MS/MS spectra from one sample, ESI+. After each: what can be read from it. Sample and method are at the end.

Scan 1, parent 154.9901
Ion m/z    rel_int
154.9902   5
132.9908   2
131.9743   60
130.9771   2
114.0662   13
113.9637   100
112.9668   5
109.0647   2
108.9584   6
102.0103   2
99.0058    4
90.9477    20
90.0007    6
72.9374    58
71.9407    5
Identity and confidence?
Reads as inorganic or metal-containing ion. (p = 0.80). RT 6.9 min.

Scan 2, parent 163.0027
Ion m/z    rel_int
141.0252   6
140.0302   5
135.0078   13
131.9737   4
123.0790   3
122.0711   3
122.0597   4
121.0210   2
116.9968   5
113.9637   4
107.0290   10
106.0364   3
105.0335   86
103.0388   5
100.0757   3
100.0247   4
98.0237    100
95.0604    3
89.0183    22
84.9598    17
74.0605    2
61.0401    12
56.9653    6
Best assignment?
Losses from the precursor: CO to 135.0078. Small ions: 98.0237 C4H4NO2+. RT 6.9 min.

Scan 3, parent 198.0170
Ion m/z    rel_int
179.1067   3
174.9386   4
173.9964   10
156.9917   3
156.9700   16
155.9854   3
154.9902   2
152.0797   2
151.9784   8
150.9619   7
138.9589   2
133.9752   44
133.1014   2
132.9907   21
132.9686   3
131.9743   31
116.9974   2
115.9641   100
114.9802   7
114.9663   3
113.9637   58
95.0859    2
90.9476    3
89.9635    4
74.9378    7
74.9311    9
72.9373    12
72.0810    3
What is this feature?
Reads as inorganic or metal-containing ion. (p = 0.80). RT 6.9 min.

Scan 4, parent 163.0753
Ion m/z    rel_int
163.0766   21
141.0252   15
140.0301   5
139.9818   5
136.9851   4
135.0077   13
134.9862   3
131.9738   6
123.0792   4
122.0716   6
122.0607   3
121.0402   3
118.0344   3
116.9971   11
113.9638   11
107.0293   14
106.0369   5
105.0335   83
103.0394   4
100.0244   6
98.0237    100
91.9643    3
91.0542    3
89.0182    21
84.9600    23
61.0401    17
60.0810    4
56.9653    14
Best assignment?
The ion is C10H11O2+. RT 7.0 min.

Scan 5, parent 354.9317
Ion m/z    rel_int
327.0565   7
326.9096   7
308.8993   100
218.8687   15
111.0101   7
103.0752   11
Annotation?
Reads as inorganic or metal-containing ion. (p = 0.80). RT 7.0 min.

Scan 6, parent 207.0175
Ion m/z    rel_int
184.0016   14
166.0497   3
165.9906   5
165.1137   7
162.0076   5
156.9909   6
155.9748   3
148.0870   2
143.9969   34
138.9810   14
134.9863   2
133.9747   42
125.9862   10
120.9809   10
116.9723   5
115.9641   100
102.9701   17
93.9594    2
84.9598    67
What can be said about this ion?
Reads as inorganic or metal-containing ion. (p = 0.80). RT 7.0 min.

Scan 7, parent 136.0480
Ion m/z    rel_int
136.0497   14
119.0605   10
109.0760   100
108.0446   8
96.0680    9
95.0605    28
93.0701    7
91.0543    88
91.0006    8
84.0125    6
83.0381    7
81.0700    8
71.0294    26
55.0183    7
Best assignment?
Small ions: 81.0700 C6H9+, 55.0183 C3H3O+. RT 7.0 min.

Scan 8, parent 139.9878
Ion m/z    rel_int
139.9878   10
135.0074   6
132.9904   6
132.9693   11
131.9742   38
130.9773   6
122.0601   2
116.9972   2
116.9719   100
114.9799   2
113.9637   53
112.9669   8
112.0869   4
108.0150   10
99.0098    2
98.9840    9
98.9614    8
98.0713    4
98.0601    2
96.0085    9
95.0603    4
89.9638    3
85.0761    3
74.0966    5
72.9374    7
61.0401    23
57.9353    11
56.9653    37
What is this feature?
Reads as inorganic or metal-containing ion. (p = 0.80). RT 7.0 min.

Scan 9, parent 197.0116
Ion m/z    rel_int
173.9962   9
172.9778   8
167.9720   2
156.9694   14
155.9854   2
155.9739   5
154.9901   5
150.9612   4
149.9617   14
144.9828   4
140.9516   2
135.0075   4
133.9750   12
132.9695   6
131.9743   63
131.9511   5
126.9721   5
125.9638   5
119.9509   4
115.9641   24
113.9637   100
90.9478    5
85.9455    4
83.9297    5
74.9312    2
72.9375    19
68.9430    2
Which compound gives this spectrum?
Reads as inorganic or metal-containing ion. (p = 0.80). RT 7.0 min.

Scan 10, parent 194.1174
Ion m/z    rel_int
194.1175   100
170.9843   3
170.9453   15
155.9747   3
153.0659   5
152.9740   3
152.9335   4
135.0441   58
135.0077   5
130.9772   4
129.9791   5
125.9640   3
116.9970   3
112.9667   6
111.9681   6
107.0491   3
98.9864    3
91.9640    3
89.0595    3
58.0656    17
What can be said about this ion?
Ion C11H16NO2+, likely [M+H]+ of C11H15NO2; structure open. This scan alone may not settle the call. (p = 0.88). RT 7.0 min.
Assigned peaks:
  194.1175 precursor
  135.0441 C8H7O2+ (loss of C3H9N)
  107.0491 C7H7O+ (loss of C4H9NO)
  58.0656 C3H8N+ (loss of C8H8O2)
Possible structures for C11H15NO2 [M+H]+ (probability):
  0.23 Butyl 4-aminobenzoate, CCCCOC(=O)c1ccc(N)cc1
  0.03 1,3-Benzodioxolylbutanamine, CCC(N)Cc1ccc2c(c1)OCO2
  0.03 CNC(C)Cc1cccc(C(=O)O)c1 (in silico)
  0.71 other

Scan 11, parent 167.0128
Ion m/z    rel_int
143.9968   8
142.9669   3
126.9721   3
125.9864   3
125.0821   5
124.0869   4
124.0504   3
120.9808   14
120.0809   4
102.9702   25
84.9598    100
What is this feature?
Reads as inorganic or metal-containing ion. (p = 0.80). RT 7.1 min.

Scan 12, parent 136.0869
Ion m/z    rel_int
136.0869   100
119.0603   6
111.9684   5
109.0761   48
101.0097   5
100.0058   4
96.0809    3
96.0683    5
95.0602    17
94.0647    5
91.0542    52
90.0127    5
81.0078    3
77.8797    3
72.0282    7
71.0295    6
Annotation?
The ion is C7H10N3+. (p = 1.00). RT 7.1 min.
Assigned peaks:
  136.0869 precursor
  119.0603 C7H7N2+ (loss of NH3)
  109.0761 C6H9N2+ (loss of HCN)
  96.0809 C6H10N+ (loss of CN2)
  95.0602 C5H7N2+ (loss of C2H3N)
  94.0647 C6H8N+ (loss of CH2N2)

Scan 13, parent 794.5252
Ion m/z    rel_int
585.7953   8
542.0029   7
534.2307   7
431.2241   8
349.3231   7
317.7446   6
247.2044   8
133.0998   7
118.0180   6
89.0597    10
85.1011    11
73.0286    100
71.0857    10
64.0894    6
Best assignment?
Ion C40H76NO14+, likely [M+NH4]+ of C40H72O14; structure open. (p = 0.77). RT 7.1 min.
Assigned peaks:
  89.0597 C4H9O2+
  85.1011 C6H13+
  73.0286 C3H5O2+
  71.0857 C5H11+
Possible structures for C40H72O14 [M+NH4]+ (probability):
  0.12 CCCCCCCCCc1ccc(OCCOCCOCCOCCOCCOCCOCCOCCOCCOCCOCCOCC(=O)OC)cc1
  0.10 CCCCCCCCCc1ccc(OCCOCCOCCOCCOCCOCCOCCOCCOCCOCCOCCOCCC(=O)O)cc1
  0.06 CCCCCCCCCc1ccc(OCCOCCOCCOCCOCCOCCOCCOCCOCCOCCOCCOCCOC=O)cc1 (in silico)
  0.72 other

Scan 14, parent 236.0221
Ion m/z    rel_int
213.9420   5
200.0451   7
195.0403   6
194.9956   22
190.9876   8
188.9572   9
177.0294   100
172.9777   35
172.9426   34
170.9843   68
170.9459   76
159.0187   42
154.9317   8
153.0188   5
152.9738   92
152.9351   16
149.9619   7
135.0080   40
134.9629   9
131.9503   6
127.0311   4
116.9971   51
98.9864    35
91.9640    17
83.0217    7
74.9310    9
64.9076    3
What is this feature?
Reads as inorganic or metal-containing ion. (p = 0.80). RT 7.1 min.

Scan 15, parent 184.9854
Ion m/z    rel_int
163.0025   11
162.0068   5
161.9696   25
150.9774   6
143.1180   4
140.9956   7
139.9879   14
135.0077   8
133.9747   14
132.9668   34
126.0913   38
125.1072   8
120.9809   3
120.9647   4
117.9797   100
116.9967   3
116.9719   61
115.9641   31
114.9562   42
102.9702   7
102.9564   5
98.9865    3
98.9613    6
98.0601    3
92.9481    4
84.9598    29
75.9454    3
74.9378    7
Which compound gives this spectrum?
Reads as inorganic or metal-containing ion. (p = 0.80). RT 7.1 min.

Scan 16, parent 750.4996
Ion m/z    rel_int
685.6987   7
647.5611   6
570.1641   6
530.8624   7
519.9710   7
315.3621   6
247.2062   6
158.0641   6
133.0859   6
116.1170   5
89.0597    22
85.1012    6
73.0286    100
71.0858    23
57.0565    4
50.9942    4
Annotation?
Ion formula probably C38H72NO13+. (p = 0.66). RT 7.1 min.
Assigned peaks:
  247.2062 C17H27O+
  133.0859 C6H13O3+
  89.0597 C4H9O2+
  85.1012 C6H13+
  73.0286 C3H5O2+
  71.0858 C5H11+
Possible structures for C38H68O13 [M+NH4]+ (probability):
  0.09 CCCCCCCCCc1ccc(OCCOCCOCCOCCOCCOCCOCCOCCOCCOCCOCCC(=O)O)cc1
  0.07 CCCCCCCCCc1ccc(OCCOCCOCCOCCOCCOCCOCCOCCOCCOCCOCC(=O)OC)cc1
  0.06 CCCCCCCCCc1ccc(OCCOCCOCCOCCOCCOCCOCCOCCOCCOCCOCCOC=O)cc1 (in silico)
  0.78 other

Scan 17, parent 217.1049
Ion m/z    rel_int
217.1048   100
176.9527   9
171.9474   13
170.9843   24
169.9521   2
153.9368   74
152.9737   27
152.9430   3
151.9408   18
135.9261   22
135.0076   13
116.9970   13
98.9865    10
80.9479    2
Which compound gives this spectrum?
Reads as inorganic or metal-containing ion. (p = 0.80). RT 7.1 min.

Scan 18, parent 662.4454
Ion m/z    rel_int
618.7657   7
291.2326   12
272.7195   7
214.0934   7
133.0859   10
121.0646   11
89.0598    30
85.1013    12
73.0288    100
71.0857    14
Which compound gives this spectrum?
Ion C34H64NO11+, likely [M+NH4]+ of C34H60O11; structure open. Class: Benzene and substituted derivatives. (p = 0.90). RT 7.2 min.
Assigned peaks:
  291.2326 C19H31O2+
  133.0859 C6H13O3+
  121.0646 C8H9O+
  89.0598 C4H9O2+
  85.1013 C6H13+
  73.0288 C3H5O2+
  71.0857 C5H11+
Possible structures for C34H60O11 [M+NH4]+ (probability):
  0.14 CCCCCCCCCc1ccc(OCCOCCOCCOCCOCCOCCOCCOCCOCCOC=O)cc1 (in silico)
  0.13 CCCCCCCCCc1ccc(OCCOCCOCCOCCOCCOCCOCCOCCOCCC(=O)O)cc1
  0.05 CCCCCCCCCc1ccc(OCCOCCOCCOCCOCCOCCOCCOCCOCC(=O)OC)cc1
  0.68 other

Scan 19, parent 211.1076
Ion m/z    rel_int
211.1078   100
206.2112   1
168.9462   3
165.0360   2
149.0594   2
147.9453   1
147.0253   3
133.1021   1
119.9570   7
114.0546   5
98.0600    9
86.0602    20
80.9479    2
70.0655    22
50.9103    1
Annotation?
Tentatively Cyclic-Pro-hyp, O=C1C2CC(O)CN2C(=O)C2CCCN12 or a related isomer (C10H14N2O3, [M+H]+). Class: Carboxylic acids and derivatives. (p = 0.58). RT 7.2 min.
Assigned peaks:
  211.1078 precursor
  149.0594 C9H9O2+ (loss of CH6N2O)
  114.0546 C5H8NO2+ (loss of C5H7NO)
  98.0600 C5H8NO+ (loss of C5H7NO2)
  86.0602 C4H8NO+ (loss of C6H7NO2)
  70.0655 C4H8N+ (loss of C6H7NO3)
Possible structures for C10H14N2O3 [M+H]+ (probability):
  0.58 Cyclic-Pro-hyp, O=C1C2CC(O)CN2C(=O)C2CCCN12
  0.42 other

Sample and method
Organism or sample type: Homo sapiens
Acquired on: Q Exactive
Method: C18 RP-UHPLC, positive mode, Q Exactive
Material: urine
Title: IIN - Seed Urine Data
Keywords: Urine, Diabetes, Human
